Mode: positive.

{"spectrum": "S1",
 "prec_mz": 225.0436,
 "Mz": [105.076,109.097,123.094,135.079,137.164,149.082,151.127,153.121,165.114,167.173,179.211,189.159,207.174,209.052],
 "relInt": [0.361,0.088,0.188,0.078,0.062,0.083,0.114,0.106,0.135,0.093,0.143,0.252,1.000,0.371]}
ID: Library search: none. No formula scored well. By mass alone: 149.082 C7H9N4+. Observed at 10.3 min.

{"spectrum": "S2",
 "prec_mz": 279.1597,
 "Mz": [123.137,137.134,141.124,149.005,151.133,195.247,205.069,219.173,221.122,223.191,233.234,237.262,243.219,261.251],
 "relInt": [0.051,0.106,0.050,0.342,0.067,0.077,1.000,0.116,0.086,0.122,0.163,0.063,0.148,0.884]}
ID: Composition C16H23O4+; not identified further. A better scan would help confirm this. Much of the strong signal is not assigned to this ion. Observed at 10.3 min.

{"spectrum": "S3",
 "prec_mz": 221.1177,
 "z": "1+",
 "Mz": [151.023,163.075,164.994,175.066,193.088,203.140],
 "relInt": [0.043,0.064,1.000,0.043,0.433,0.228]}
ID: Composition C13H17O3+; not identified further. A better scan would help confirm this. Much of the strong signal is not assigned to this ion. Observed at 10.4 min.

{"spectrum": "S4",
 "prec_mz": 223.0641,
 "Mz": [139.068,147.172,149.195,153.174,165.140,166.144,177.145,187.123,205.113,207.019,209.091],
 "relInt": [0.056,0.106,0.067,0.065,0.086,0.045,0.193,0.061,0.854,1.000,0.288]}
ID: Reads as siloxane background ion. A better scan would help confirm this. Observed at 10.5 min.

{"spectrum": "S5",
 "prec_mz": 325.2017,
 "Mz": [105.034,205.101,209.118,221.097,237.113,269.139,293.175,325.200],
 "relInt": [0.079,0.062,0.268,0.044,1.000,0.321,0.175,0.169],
 "label": ["C7H5O+","","C12H17O3+","","C13H17O4+ loss of C5H12O","C14H21O5+ loss of C4H8","C17H25O4+ loss of CH4O","C18H29O5+ precursor"]}
ID: C18H29O5+; most likely C18H28O5 as [M+H]+. No structure assigned. A better scan would help confirm this. Observed at 10.6 min.

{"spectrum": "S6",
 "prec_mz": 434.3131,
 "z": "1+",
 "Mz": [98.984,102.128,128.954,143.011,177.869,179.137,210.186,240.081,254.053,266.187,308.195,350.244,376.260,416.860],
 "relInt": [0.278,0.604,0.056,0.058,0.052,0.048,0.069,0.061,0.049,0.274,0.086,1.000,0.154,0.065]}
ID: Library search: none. No formula scored well. By mass alone: 102.128 C6H16N+. Observed at 10.7 min.

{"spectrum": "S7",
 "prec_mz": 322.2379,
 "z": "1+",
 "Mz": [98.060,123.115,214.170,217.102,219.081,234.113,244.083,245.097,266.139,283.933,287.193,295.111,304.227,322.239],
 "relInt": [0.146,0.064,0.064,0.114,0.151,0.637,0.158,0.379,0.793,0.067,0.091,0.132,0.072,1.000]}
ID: Tentative composition C19H32NO3+. A better scan would help confirm this. Observed at 10.7 min.

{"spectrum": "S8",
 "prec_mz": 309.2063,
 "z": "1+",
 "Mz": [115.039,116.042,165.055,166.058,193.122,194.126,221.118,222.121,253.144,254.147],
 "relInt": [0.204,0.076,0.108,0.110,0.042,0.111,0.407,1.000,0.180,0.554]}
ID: Composition C18H29O4+; not identified further. A better scan would help confirm this. Much of the strong signal is not assigned to this ion. Observed at 10.8 min.

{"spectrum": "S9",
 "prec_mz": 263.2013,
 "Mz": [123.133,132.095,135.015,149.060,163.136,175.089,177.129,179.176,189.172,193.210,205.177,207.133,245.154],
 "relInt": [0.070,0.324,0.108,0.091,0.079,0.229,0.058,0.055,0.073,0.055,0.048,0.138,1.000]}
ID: Tentative composition C17H27O2+. A better scan would help confirm this. Much of the strong signal is not assigned to this ion. Observed at 11.0 min.

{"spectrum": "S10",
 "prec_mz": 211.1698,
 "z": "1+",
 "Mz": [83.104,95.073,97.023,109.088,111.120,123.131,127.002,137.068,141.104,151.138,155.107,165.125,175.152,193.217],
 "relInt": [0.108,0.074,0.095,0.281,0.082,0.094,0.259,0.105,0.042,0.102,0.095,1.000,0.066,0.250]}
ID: Composition C13H23O2+; not identified further. A better scan would help confirm this. Much of the strong signal is not assigned to this ion. Observed at 11.0 min.

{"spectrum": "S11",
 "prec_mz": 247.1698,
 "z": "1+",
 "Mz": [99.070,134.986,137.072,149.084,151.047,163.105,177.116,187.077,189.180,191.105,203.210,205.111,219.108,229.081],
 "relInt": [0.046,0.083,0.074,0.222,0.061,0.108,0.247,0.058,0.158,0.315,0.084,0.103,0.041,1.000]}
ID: Composition C16H23O2+; not identified further. A better scan would help confirm this. Much of the strong signal is not assigned to this ion. Observed at 11.1 min.

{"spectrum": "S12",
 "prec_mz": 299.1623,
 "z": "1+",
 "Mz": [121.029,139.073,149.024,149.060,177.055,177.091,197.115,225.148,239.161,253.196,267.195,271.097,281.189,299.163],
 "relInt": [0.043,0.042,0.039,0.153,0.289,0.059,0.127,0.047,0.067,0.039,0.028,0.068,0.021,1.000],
 "label": ["C7H5O2+","C6H12NaO2+","C8H5O3+","C9H9O2+","C10H9O3+","C11H13O2+","C9H18NaO3+","","","","","","","C17H24NaO3+ precursor"]}
ID: Tentative composition C17H24NaO3+. Observed at 11.4 min.

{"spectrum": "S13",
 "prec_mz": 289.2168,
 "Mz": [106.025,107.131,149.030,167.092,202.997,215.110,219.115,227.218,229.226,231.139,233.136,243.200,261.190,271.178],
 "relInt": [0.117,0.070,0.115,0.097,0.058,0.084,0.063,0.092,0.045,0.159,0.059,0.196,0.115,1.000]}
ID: Composition C19H29O2+; not identified further. A better scan would help confirm this. Much of the strong signal is not assigned to this ion. Observed at 11.4 min.

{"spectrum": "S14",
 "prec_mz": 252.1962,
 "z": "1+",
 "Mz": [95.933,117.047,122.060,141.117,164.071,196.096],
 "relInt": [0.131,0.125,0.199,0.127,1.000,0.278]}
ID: Tentative composition C15H26NO2+. A better scan would help confirm this. Observed at 11.5 min.

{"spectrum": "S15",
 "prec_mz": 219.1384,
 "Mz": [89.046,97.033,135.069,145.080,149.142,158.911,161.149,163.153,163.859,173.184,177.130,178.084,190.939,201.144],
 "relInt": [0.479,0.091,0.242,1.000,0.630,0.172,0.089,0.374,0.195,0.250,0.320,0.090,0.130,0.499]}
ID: Composition C14H19O2+; not identified further. A better scan would help confirm this. Much of the strong signal is not assigned to this ion. Observed at 11.5 min.

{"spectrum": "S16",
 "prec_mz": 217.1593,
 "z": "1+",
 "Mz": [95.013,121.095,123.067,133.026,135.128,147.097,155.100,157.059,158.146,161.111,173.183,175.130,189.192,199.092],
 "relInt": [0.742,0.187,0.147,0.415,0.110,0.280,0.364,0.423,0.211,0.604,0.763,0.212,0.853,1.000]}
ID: Composition C15H21O+; not identified further. A better scan would help confirm this. Much of the strong signal is not assigned to this ion. Observed at 11.6 min.

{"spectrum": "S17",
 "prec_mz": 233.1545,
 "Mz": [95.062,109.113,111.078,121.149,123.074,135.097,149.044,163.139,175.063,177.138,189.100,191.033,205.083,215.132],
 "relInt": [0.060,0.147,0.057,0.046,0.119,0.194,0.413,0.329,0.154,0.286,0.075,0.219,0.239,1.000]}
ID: Composition C15H21O2+; not identified further. A better scan would help confirm this. Much of the strong signal is not assigned to this ion. Observed at 11.6 min.

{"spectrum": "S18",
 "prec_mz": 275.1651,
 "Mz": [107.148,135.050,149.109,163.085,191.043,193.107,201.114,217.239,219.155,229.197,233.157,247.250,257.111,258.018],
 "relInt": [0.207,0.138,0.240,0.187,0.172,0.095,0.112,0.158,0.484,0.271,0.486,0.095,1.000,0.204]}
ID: Composition C17H23O3+; not identified further. A better scan would help confirm this. Much of the strong signal is not assigned to this ion. Observed at 11.6 min.

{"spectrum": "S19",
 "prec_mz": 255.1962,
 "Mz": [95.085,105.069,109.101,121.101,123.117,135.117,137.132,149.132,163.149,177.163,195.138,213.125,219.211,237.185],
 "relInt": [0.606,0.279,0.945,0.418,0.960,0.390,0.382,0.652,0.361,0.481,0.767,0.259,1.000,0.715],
 "label": ["C7H11+","C8H9+","C8H13+","C9H13+","C9H15+","C10H15+","C10H17+","C11H17+","C12H19+ loss of C3H8O3","C13H21+ loss of C2H6O3","C12H19O2+ loss of C3H8O","","","C15H25O2+ loss of H2O"]}
ID: C15H27O3+; most likely C15H26O3 as [M+H]+. No structure assigned. Observed at 11.7 min.

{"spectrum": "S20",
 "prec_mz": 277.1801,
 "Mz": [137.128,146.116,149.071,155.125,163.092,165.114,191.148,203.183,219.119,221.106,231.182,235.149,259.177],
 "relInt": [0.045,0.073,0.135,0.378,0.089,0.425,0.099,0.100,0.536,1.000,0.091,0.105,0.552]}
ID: Composition C17H25O3+; not identified further. A better scan would help confirm this. Much of the strong signal is not assigned to this ion. Observed at 11.8 min.

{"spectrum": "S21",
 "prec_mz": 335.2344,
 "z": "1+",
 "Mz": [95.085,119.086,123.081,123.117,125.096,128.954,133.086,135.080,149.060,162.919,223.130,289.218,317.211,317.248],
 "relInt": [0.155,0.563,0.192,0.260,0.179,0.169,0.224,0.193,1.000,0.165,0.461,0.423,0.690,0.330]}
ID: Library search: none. No formula scored well. By mass alone: 133.086 C6H13O3+, 125.096 C8H13O+, 123.117 C9H15+, 123.081 C8H11O+, 119.086 C9H11+. Observed at 11.8 min.

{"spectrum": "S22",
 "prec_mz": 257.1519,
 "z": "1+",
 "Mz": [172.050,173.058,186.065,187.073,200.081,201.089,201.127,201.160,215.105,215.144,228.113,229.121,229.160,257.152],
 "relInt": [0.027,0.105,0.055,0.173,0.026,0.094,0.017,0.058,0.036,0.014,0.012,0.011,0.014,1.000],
 "label": ["C9H9NaO2+•","C9H10NaO2+ loss of C6H12","C10H11NaO2+•","C10H12NaO2+ loss of C5H10","C11H13NaO2+•","C11H14NaO2+ loss of C4H8","C14H17O+ loss of CH5NaO","","C12H16NaO2+ loss of C3H6","C15H19O+ loss of H3NaO","","C13H18NaO2+ loss of C2H4","","C15H22NaO2+ precursor"]}
ID: C15H22NaO2+; most likely C15H22O2 as [M+Na]+. No structure assigned. This ion alone may not settle the call. Observed at 11.9 min.

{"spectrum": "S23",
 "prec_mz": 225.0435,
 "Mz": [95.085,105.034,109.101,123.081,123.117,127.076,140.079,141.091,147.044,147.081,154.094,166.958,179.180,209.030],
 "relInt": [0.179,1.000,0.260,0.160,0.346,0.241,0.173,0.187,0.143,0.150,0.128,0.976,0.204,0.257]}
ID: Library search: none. No formula scored well. By mass alone: 127.076 C7H11O2+. Observed at 11.9 min.

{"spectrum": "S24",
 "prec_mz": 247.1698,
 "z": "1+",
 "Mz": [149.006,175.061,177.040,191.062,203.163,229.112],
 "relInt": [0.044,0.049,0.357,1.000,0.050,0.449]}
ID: Composition C16H23O2+; not identified further. A better scan would help confirm this. Much of the strong signal is not assigned to this ion. Observed at 12.0 min.

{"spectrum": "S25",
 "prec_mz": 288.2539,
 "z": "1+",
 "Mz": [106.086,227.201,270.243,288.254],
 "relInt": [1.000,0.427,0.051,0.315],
 "label": ["C4H12NO2+","C14H27O2+ loss of C2H7NO","C16H32NO2+ loss of H2O","C16H34NO3+ precursor"]}
ID: Tentatively Lauryl diethanolamide, CCCCCCCCCCCC(=O)N(CCO)CCO or a related isomer (C16H33NO3, [M+H]+). Likely class: Fatty Acyls. Observed at 12.0 min.
Structure candidates for C16H33NO3 [M+H]+, most likely first: Lauryl diethanolamide, CCCCCCCCCCCC(=O)N(CCO)CCO 67%; none of these 33%

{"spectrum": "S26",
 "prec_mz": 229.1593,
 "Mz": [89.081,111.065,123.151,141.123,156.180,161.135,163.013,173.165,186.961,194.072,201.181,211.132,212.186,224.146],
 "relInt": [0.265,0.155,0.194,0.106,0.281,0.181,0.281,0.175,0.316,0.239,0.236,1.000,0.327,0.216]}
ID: Composition C16H21O+; not identified further. A better scan would help confirm this. Much of the strong signal is not assigned to this ion. Observed at 12.1 min.

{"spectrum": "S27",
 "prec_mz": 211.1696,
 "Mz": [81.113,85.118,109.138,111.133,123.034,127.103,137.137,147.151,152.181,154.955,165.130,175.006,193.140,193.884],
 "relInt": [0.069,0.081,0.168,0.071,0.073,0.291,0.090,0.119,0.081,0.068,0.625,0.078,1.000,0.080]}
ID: Composition C13H23O2+; not identified further. A better scan would help confirm this. Much of the strong signal is not assigned to this ion. Observed at 12.1 min.

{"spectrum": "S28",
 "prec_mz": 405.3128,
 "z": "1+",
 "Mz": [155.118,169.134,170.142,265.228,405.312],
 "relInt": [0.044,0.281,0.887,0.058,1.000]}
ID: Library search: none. Ranked ion formulas (unconfirmed): C24H41N2O3+ (score 0.16, explains 62%). By mass alone: 169.134 C9H17N2O+. Observed at 12.2 min.

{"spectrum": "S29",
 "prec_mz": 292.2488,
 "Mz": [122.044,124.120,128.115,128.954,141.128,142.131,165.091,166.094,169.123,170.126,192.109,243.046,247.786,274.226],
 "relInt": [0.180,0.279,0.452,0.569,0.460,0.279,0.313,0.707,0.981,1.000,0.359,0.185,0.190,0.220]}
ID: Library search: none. No formula scored well. Observed at 12.2 min.

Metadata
Species: Homo sapiens
Instrument: LTQ Orbitrap Velos
Treatment: mock infection (no virus)
Time: 12 h
Material: primary lung fibroblasts
Method: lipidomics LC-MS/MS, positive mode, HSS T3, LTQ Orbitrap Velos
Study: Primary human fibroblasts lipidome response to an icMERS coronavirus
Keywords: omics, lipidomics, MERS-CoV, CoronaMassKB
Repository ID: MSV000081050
